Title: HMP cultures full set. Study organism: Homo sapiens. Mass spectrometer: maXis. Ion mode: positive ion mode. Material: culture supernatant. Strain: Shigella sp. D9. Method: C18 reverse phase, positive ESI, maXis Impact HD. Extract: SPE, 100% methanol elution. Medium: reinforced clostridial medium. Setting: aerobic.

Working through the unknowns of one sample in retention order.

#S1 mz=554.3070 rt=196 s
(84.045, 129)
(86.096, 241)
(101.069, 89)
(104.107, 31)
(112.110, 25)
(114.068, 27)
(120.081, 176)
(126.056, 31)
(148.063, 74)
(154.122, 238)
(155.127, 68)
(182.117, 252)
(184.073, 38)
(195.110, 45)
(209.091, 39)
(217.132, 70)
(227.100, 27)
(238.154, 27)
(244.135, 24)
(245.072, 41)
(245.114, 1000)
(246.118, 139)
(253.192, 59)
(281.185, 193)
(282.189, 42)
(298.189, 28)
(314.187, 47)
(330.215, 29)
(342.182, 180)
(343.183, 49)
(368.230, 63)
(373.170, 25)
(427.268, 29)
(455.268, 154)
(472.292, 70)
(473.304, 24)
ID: By mass alone: 86.096 C5H12N+, 84.045 C4H6NO+. Formula: undetermined. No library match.

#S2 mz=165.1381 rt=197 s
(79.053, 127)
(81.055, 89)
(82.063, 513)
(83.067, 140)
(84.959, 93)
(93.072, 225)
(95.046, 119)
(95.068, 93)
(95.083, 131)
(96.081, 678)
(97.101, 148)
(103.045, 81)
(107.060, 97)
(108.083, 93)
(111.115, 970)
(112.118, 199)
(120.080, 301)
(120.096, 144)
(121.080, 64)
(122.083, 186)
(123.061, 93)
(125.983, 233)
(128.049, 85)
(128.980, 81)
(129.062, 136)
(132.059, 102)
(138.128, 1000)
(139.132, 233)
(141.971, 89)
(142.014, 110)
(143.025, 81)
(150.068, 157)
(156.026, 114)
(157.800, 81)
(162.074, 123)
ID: C10H17N2+; most likely C10H16N2 as [M+H]+. No structure assigned. This scan alone may not settle the call. Estimated probability 0.81.
Annotated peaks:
138.128: C9H16N+ (HCN lost)
122.083: C7H10N2+•
111.115: C8H15+ (C2H2N2 lost)
107.060: C6H7N2+ (C4H10 lost)
97.101: C7H13+ (C3H4N2 lost)
96.081: C6H10N+ (C4H7N lost)

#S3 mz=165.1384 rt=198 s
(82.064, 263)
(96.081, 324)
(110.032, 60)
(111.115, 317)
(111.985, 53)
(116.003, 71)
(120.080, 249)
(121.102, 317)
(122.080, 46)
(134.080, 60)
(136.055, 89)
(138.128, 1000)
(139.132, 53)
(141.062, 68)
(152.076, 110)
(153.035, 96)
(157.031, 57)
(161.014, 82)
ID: C10H17N2+; most likely C10H16N2 as [M+H]+. No structure assigned. This scan alone may not settle the call. Estimated probability 0.89.
Candidates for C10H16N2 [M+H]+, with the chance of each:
2,5-diisocyano-2,5-dimethylhexane, [C-]#[N+]C(C)(C)CCC(C)(C)[N+]#[C-] (30%)
1,8-diisocyanooctane, [C-]#[N+]CCCCCCCC[N+]#[C-] (14%)
2,2,5,5-tetramethylhexanedinitrile, CC(C)(C#N)CCC(C)(C)C#N (10%)
2,5-diisocyano-2,4-dimethylhexane, [C-]#[N+]C(C)C(C)CC(C)(C)[N+]#[C-] (5%)
something else (41%)
Annotated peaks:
138.128: C9H16N+ (HCN lost)
121.102: C9H13+ (CH4N2 lost)
96.081: C6H10N+ (C4H7N lost)
82.064: C5H8N+ (C5H9N lost)

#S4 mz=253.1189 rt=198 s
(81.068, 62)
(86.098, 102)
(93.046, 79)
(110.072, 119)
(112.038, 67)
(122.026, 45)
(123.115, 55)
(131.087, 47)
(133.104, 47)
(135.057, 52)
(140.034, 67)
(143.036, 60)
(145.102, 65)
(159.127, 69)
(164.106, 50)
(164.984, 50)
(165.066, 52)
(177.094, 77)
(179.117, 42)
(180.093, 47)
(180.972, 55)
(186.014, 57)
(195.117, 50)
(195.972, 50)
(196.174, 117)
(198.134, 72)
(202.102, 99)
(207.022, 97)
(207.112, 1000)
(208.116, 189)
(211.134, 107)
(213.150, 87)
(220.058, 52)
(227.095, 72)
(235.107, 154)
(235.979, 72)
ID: C12H17N2O4+; most likely C12H16N2O4 as [M+H]+. No structure assigned. Estimated probability 0.73.
Annotated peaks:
235.107: C12H15N2O3+ (H2O lost)
207.112: C11H15N2O2+ (CH2O2 lost)
179.117: C10H15N2O+ (C2H2O3 lost)
165.066: C8H9N2O2+ (C4H8O2 lost)
164.106: C10H14NO+ (C2H3NO3 lost)
140.034: C6H6NO3+ (C6H11NO lost)
123.115: C9H15+ (C3H2N2O4 lost)
112.038: C5H6NO2+ (C7H11NO2 lost)

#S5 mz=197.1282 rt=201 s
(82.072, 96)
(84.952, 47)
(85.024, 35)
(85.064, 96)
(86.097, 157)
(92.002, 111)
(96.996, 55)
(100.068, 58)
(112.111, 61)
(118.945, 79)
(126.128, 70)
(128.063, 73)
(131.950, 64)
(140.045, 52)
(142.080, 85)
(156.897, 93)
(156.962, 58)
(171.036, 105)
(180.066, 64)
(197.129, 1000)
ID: By mass alone: 112.111 C7H14N+, 86.097 C5H12N+. Possible markers: 86.097 (leucine or isoleucine immonium). Formula: undetermined. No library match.

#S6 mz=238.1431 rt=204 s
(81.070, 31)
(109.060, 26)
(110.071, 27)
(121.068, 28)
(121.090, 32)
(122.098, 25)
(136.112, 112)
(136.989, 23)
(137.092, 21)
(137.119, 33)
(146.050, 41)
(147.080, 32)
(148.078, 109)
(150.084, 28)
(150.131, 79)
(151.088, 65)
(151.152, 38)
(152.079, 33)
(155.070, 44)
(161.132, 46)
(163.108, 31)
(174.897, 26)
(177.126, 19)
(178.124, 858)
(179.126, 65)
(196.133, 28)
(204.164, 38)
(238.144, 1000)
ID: Ion formula C13H20NO3+; adduct and structure open. This scan alone may not settle the call.

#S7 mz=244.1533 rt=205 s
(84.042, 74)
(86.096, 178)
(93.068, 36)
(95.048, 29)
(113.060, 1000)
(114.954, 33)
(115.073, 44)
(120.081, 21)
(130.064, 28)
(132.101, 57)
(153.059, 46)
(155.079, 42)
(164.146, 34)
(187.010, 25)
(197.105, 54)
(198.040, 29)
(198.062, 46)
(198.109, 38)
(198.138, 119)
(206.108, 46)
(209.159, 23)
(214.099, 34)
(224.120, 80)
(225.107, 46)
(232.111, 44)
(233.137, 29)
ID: Tentative composition C12H22NO4+. Likely class: Carboxylic acids and derivatives. Estimated probability 0.82.
Annotated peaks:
132.101: C6H14NO2+ (C6H8O2 lost)
113.060: C6H9O2+ (C6H13NO2 lost)
86.096: C5H12N+ (C7H10O4 lost)

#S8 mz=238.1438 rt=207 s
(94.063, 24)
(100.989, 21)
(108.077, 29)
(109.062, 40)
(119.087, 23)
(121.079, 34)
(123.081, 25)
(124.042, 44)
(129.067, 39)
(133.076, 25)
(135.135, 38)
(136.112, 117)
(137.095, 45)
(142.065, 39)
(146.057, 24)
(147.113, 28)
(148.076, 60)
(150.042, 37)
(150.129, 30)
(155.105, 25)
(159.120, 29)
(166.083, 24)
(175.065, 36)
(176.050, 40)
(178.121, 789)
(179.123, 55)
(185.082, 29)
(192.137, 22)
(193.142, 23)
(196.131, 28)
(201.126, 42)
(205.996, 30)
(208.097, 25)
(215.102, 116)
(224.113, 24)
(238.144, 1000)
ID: C13H20NO3+; most likely C13H19NO3 as [M+H]+. No structure assigned. Estimated probability 0.82.
Annotated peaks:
238.144: precursor
178.121: C11H16NO+ (C2H4O2 lost)
142.065: C10H8N+ (C3H12O3 lost)
137.095: C9H13O+ (C4H7NO2 lost)
136.112: C9H14N+ (C4H6O3 lost)

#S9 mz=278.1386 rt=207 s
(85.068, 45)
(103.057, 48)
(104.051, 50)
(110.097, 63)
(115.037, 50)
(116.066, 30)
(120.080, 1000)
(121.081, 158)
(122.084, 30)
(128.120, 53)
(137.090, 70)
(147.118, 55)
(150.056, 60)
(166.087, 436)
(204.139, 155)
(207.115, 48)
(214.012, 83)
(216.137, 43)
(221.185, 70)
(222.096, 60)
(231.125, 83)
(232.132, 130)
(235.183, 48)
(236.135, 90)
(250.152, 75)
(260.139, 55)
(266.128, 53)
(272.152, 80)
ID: C15H20NO4+; most likely C15H19NO4 as [M+H]+. No structure assigned. Likely class: Carboxylic acids and derivatives. This scan alone may not settle the call. Estimated probability 0.92.
Annotated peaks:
232.132: C14H18NO2+ (CH2O2 lost)
216.137: C14H18NO+ (CH2O3 lost)
204.139: C13H18NO+ (C2H2O3 lost)
166.087: C9H12NO2+ (C6H8O2 lost)
110.097: C7H12N+ (C8H8O4 lost)

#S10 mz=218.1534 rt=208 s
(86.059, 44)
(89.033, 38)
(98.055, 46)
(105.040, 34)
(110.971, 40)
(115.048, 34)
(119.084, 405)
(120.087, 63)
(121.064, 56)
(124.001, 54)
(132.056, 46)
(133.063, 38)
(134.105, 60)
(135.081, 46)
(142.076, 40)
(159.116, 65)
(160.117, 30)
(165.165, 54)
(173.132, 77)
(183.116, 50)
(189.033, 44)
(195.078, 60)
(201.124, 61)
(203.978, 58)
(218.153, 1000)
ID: C14H20NO+; most likely C14H19NO as [M+H]+. No structure assigned. Estimated probability 0.89.
Annotated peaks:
218.153: precursor
183.116: C14H15+ (H2O + NH3 lost)
173.132: C13H17+ (CH3NO lost)
159.116: C12H15+ (C2H5NO lost)
135.081: C9H11O+ (C5H9N lost)
132.056: C9H8O+•
121.064: C8H9O+ (C6H11N lost)
119.084: C9H11+ (C5H9NO lost)
86.059: C4H8NO+ (C10H12 lost)

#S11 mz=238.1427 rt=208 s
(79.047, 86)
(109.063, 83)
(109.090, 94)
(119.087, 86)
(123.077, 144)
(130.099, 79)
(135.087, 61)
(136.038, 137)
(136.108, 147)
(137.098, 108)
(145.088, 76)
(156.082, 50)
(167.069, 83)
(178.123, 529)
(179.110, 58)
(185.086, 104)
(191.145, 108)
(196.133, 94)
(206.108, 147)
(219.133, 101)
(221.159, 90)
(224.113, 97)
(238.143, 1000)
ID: Tentative composition C13H20NO3+. This scan alone may not settle the call.

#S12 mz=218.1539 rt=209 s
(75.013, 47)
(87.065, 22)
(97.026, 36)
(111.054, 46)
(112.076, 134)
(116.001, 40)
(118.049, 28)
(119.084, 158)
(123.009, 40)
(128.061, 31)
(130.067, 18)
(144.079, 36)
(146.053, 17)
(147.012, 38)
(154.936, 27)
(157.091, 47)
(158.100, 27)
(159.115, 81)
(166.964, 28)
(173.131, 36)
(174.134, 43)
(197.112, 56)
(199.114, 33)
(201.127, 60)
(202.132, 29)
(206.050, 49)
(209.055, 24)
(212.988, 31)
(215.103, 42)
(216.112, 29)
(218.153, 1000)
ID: C14H20NO+; most likely C14H19NO as [M+H]+. No structure assigned.

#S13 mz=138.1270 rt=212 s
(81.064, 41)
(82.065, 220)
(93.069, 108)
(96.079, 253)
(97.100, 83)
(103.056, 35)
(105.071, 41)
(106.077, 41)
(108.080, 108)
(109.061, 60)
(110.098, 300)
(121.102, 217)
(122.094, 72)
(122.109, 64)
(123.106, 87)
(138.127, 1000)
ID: Ion formula C9H16N+; adduct and structure open. This scan alone may not settle the call. Estimated probability 0.95.
Candidates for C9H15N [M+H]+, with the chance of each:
2,4,4-trimethyl-7-azabicyclo[4.1.0]hept-2-ene, CC1=CC(C)(C)CC2NC12 (13%)
5-ethyl-4-propan-2-ylidene-2,3-dihydropyrrole, CCC1=NCCC1=C(C)C (7%)
5-(2-methylpropylidene)-3,4-dihydro-2H-pyridine, CC(C)C=C1C=NCCC1 (3%)
something else (77%)
Annotated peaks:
138.127: precursor
108.080: C7H10N+ (C2H6 lost)
106.077: C8H10+•
97.100: C7H13+ (C2H3N lost)
96.079: C6H10N+ (C3H6 lost)
93.069: C7H9+ (C2H7N lost)
82.065: C5H8N+ (C4H8 lost)

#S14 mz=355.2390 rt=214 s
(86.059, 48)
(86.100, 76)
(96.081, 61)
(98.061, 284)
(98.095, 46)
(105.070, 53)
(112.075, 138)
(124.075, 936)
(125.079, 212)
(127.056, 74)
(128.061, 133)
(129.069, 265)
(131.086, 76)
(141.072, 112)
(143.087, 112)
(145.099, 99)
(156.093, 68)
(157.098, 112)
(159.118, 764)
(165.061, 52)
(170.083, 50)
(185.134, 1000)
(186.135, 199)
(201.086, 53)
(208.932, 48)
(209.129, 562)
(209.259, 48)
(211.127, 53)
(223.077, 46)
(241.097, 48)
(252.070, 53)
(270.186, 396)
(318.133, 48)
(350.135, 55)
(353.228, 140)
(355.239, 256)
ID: Tentative composition C22H31N2O2+. Estimated probability 0.77.
Annotated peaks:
355.239: precursor
270.186: C18H24NO+ (C4H7NO lost)
241.097: C14H13N2O2+ (C8H18 lost)
209.129: C11H17N2O2+ (C11H14 lost)
145.099: C11H13+
131.086: C10H11+
129.069: C10H9+
128.061: C10H8+•
124.075: C7H10NO+
112.075: C6H10NO+
105.070: C8H9+
98.061: C5H8NO+
96.081: C6H10N+
86.059: C4H8NO+

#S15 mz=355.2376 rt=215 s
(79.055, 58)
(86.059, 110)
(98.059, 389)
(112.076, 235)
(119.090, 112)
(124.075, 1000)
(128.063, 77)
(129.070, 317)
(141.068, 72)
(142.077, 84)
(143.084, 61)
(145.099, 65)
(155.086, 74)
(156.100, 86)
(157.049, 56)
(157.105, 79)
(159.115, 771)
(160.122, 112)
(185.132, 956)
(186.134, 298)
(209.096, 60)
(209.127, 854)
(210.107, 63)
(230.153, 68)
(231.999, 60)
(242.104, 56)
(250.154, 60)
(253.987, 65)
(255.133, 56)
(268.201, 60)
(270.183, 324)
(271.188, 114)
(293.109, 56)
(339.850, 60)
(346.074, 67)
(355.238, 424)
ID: Tentative composition C22H31N2O2+. Estimated probability 0.52.
Annotated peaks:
355.238: precursor
270.183: C18H24NO+ (C4H7NO lost)
230.153: C15H20NO+ (C7H11NO lost)
209.127: C11H17N2O2+ (C11H14 lost)
209.096: C15H13O+ (C7H18N2O lost)
185.132: C14H17+ (C8H14N2O2 lost)
159.115: C12H15+ (C10H16N2O2 lost)
156.100: C8H14NO2+ (C14H17N lost)
143.084: C11H11+
129.070: C10H9+
124.075: C7H10NO+
112.076: C6H10NO+
98.059: C5H8NO+
86.059: C4H8NO+
